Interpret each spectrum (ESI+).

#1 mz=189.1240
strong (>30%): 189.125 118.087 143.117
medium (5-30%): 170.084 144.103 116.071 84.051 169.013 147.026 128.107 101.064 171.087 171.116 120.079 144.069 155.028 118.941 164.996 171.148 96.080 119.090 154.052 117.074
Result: Ion C8H17N2O3+, likely [M+H]+ of C8H16N2O3; structure open. Elutes at 31 s.

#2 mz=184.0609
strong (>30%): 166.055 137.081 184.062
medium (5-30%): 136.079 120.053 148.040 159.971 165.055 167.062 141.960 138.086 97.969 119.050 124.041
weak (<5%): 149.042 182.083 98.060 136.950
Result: Best ion formula, uncertain: C8H10NO4+. Much of the strong signal is not assigned to this ion. Elutes at 34 s.

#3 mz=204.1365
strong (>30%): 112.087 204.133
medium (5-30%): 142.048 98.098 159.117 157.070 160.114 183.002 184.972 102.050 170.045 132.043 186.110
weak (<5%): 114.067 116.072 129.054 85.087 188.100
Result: Fragments with one fitting formula: 112.087 C5H10N3+. Formula: undetermined. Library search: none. Elutes at 34 s.

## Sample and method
Organism: Homo sapiens
Acquired on: maXis
Study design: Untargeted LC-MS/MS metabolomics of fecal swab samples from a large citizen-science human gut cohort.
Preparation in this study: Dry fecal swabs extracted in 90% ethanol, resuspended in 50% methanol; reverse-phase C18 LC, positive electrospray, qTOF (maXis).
Clinical group: unhealthy (not otherwise specified)
Material: feces
Extract: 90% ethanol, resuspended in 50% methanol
Study: AmericanGut3K dataset
